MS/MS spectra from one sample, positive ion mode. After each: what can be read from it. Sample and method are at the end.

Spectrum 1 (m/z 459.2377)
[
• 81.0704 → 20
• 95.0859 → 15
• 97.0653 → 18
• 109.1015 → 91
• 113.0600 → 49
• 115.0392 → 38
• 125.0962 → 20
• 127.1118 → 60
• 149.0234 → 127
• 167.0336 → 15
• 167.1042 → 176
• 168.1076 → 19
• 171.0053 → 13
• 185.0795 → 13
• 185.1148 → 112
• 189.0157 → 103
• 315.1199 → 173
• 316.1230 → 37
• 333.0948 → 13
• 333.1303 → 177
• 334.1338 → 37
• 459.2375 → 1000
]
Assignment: Fragments with one fitting formula: 127.1118 C8H15O+, 115.0392 C5H7O3+, 113.0600 C6H9O2+, 109.1015 C8H13+, 97.0653 C6H9O+, 95.0859 C7H11+, 81.0704 C6H9+. Observed at 267 s.

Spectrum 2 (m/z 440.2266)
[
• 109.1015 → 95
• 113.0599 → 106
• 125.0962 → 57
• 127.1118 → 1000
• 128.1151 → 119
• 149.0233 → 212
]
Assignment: Likely formula C22H30O8 ([M+NH4]+, ion C22H34NO8+). Another ion of the same compound would help confirm this. Observed at 268 s.
Annotated peaks: m/z 109.1015 C8H13+; m/z 113.0599 C6H9O2+; m/z 127.1118 C8H15O+

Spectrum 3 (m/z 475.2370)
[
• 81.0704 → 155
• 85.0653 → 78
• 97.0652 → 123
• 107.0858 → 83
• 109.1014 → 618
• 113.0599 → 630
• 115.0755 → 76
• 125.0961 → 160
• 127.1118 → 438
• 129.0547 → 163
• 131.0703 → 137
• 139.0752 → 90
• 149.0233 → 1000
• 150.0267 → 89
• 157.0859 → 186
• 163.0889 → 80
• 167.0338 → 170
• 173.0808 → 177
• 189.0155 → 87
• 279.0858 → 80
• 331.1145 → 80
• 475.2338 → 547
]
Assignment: Fragments with one fitting formula: 157.0859 C8H13O3+, 131.0703 C6H11O3+, 129.0547 C6H9O3+, 127.1118 C8H15O+, 115.0755 C6H11O2+, 113.0599 C6H9O2+, 109.1014 C8H13+, 107.0858 C8H11+, 97.0652 C6H9O+, 85.0653 C5H9O+, 81.0704 C6H9+. Observed at 268 s.

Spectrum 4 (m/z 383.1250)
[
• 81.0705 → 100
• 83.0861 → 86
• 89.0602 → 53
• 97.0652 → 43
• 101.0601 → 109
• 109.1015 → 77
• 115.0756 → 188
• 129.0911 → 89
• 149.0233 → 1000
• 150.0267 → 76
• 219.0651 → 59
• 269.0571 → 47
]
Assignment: Fragments with one fitting formula: 129.0911 C7H13O2+, 115.0756 C6H11O2+, 109.1015 C8H13+, 101.0601 C5H9O2+, 89.0602 C4H9O2+, 83.0861 C6H11+, 81.0705 C6H9+. Ranked ion formulas (unconfirmed): C18H24O7P+ (89% of fragment height). Observed at 269 s.

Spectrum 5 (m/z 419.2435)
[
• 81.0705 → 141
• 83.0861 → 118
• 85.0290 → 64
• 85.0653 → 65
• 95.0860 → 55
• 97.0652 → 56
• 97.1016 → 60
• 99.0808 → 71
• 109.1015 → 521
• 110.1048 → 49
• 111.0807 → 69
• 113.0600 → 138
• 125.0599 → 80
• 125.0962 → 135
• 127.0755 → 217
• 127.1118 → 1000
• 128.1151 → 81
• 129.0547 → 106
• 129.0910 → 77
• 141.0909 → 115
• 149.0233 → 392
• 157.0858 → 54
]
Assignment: Best ion formula, uncertain: C24H35O6+. Observed at 269 s.
Annotated peaks: m/z 81.0705 C6H9+; m/z 83.0861 C6H11+; m/z 85.0290 C4H5O2+; m/z 85.0653 C5H9O+; m/z 95.0860 C7H11+; m/z 97.0652 C6H9O+; m/z 97.1016 C7H13+; m/z 99.0808 C6H11O+; m/z 109.1015 C8H13+; m/z 111.0807 C7H11O+; m/z 113.0600 C6H9O2+; m/z 125.0599 C7H9O2+; m/z 127.0755 C7H11O2+; m/z 127.1118 C8H15O+; m/z 129.0547 C6H9O3+; m/z 129.0910 C7H13O2+; m/z 141.0909 C8H13O2+; m/z 157.0858 C8H13O3+

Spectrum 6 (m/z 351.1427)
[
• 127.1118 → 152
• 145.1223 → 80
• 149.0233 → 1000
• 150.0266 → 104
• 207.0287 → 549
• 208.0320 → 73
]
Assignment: Best ion formula, uncertain: C18H23O7+. Another ion of the same compound would help confirm this. Observed at 270 s.
Annotated peaks: m/z 127.1118 C8H15O+; m/z 145.1223 C8H17O2+; m/z 207.0287 C10H7O5+

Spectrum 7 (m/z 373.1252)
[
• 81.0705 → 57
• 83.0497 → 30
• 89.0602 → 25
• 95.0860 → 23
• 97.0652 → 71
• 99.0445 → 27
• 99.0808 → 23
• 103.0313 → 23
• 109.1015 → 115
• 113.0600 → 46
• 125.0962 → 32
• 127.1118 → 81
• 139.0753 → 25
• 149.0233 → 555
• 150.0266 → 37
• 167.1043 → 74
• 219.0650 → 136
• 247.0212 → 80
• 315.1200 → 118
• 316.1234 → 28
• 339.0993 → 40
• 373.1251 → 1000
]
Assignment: Best ion formula, uncertain: C18H22NaO7+. Observed at 270 s.
Annotated peaks: m/z 81.0705 C6H9+; m/z 83.0497 C5H7O+; m/z 89.0602 C4H9O2+; m/z 95.0860 C7H11+; m/z 97.0652 C6H9O+; m/z 99.0445 C5H7O2+; m/z 99.0808 C6H11O+; m/z 109.1015 C8H13+; m/z 113.0600 C6H9O2+; m/z 127.1118 C8H15O+; m/z 139.0753 C8H11O2+; m/z 167.1043 C8H16NaO2+; m/z 219.0650 C12H11O4+; m/z 247.0212 C10H8NaO6+; m/z 315.1200 C16H20NaO5+ loss of C2H2O2; m/z 373.1251 precursor

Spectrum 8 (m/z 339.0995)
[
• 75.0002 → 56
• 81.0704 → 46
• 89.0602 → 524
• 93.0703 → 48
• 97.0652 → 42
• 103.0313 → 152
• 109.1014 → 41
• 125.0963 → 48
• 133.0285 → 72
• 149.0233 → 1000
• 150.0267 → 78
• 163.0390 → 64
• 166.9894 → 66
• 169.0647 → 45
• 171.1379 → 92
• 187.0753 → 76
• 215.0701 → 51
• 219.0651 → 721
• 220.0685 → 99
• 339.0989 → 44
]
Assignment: Fragments with one fitting formula: 89.0602 C4H9O2+. Possible markers: 89.0602 (polyethylene glycol unit). Ranked ion formulas (unconfirmed): C16H20O6P+ (88% of fragment height). Observed at 271 s.

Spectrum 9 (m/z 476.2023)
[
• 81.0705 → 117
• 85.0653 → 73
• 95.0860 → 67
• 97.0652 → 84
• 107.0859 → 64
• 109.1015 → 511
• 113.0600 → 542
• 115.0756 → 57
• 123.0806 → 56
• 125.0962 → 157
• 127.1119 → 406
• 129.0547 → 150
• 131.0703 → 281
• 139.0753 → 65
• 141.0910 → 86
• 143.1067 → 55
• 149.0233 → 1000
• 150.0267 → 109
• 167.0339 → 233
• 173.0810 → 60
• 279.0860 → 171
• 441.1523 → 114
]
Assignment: Fragments with one fitting formula: 143.1067 C8H15O2+, 141.0910 C8H13O2+, 131.0703 C6H11O3+, 129.0547 C6H9O3+, 127.1119 C8H15O+, 115.0756 C6H11O2+, 113.0600 C6H9O2+, 109.1015 C8H13+, 107.0859 C8H11+, 97.0652 C6H9O+, 95.0860 C7H11+, 85.0653 C5H9O+, 81.0705 C6H9+. Ranked ion formulas (unconfirmed): C23H30N3O8+ (100% of fragment height). Observed at 271 s.

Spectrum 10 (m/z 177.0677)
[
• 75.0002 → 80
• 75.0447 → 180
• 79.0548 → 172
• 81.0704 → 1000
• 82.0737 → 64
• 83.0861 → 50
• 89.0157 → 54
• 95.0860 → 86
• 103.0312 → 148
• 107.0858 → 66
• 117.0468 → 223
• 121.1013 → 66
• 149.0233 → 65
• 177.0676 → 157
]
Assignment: Best ion formula, uncertain: C8H14ClO2+. Observed at 271 s.
Annotated peaks: m/z 75.0002 C3H4Cl+; m/z 75.0447 C3H7O2+; m/z 79.0548 C6H7+ loss of C2H7ClO2; m/z 81.0704 C6H9+ loss of C2H5ClO2; m/z 83.0861 C6H11+ loss of C2H3ClO2; m/z 89.0157 C4H6Cl+ loss of C4H8O2; m/z 95.0860 C7H11+ loss of CH3ClO2; m/z 103.0312 C5H8Cl+ loss of C3H6O2; m/z 107.0858 C8H11+ loss of H3ClO2; m/z 117.0468 C6H10Cl+ loss of C2H4O2; m/z 177.0676 precursor
Chance of each structure for C8H13ClO2 [M+H]+: (4-chloro-2,2-dimethylcyclobutyl) acetate, CC(=O)OC1C(Cl)CC1(C)C, p=14%; methyl (1S,3S)-3-chloro-1-methylcyclopentane-1-carboxylate, COC(=O)C1(C)CCC(Cl)C1, p=3%; none of these, p=83%

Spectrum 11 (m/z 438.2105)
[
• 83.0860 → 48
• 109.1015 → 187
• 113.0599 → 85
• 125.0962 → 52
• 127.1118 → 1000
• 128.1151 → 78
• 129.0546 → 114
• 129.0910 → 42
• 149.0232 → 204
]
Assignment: Best ion formula, uncertain: C22H32NO8+. Observed at 272 s.
Annotated peaks: m/z 83.0860 C6H11+; m/z 109.1015 C8H13+; m/z 113.0599 C6H9O2+; m/z 127.1118 C8H15O+; m/z 129.0546 C6H9O3+; m/z 129.0910 C7H13O2+

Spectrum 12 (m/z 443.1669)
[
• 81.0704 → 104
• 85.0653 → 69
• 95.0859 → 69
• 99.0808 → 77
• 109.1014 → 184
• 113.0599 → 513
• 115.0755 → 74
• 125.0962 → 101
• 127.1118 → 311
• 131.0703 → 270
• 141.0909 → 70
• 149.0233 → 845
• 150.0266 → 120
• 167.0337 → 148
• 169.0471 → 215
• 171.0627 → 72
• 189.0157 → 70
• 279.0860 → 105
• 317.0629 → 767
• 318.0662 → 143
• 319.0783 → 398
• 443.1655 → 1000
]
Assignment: Best ion formula, uncertain: C22H28NaO8+. Observed at 273 s.
Annotated peaks: m/z 81.0704 C6H9+; m/z 85.0653 C5H9O+; m/z 95.0859 C7H11+; m/z 99.0808 C6H11O+; m/z 109.1014 C8H13+; m/z 113.0599 C6H9O2+; m/z 115.0755 C6H11O2+; m/z 127.1118 C8H15O+; m/z 131.0703 C6H11O3+; m/z 141.0909 C8H13O2+; m/z 167.0337 C8H7O4+; m/z 169.0471 C6H10NaO4+; m/z 171.0627 C6H12NaO4+; m/z 189.0157 C8H6NaO4+; m/z 279.0860 C14H15O6+; m/z 317.0629 C14H14NaO7+; m/z 319.0783 C14H16NaO7+; m/z 443.1655 precursor

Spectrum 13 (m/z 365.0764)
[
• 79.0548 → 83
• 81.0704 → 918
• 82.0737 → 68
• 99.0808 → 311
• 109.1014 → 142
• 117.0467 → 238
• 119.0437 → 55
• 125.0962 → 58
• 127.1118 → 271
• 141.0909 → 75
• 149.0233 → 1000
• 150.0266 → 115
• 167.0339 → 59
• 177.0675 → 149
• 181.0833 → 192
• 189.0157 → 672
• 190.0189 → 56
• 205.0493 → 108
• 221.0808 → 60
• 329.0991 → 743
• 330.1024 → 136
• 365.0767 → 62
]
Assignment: Losses from the precursor: HCl to 329.0991. Fragments with one fitting formula: 127.1118 C8H15O+, 109.1014 C8H13+, 99.0808 C6H11O+, 81.0704 C6H9+, 79.0548 C6H7+. Ranked ion formulas (unconfirmed): C16H19ClNaO6+ (90% of fragment height). Observed at 274 s.

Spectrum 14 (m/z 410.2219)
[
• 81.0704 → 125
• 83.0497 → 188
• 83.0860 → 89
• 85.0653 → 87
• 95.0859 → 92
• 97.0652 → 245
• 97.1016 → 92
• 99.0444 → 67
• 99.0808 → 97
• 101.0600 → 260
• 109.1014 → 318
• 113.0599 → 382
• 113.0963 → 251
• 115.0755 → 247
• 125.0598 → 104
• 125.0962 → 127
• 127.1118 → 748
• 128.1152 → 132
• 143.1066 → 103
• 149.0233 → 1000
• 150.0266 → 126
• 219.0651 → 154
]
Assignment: Fragments with one fitting formula: 143.1066 C8H15O2+, 127.1118 C8H15O+, 125.0598 C7H9O2+, 115.0755 C6H11O2+, 113.0963 C7H13O+, 113.0599 C6H9O2+, 109.1014 C8H13+, 101.0600 C5H9O2+, 99.0808 C6H11O+, 99.0444 C5H7O2+, 97.1016 C7H13+, 97.0652 C6H9O+, 95.0859 C7H11+, 85.0653 C5H9O+, 83.0860 C6H11+, 83.0497 C5H7O+, 81.0704 C6H9+. Observed at 274 s.

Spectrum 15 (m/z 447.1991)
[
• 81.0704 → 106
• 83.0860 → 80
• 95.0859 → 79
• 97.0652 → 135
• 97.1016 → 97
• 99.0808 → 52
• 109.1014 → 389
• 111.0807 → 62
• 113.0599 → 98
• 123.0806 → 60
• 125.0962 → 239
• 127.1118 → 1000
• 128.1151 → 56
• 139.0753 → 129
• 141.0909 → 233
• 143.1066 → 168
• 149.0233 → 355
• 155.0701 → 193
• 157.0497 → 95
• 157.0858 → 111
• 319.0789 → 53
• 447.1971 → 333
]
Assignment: Fragments with one fitting formula: 157.0858 C8H13O3+, 143.1066 C8H15O2+, 141.0909 C8H13O2+, 127.1118 C8H15O+, 113.0599 C6H9O2+, 111.0807 C7H11O+, 109.1014 C8H13+, 99.0808 C6H11O+, 97.1016 C7H13+, 97.0652 C6H9O+, 95.0859 C7H11+, 83.0860 C6H11+, 81.0704 C6H9+. Ranked ion formulas (unconfirmed): C22H32NaO8+ (97% of fragment height); C24H31O8+ (94% of fragment height). Observed at 275 s.

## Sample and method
Species named by the depositors: Bike
Acquired on: Q Exactive
Preparation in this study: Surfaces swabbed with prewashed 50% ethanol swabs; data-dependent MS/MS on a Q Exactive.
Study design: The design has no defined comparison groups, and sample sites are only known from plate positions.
Material: swab of bike, helmet or lock surface
Setting: bike and helmet surfaces
Extract: 50% ethanol swab
Title: Wide MS Course Human Habitat Group 1
Accession: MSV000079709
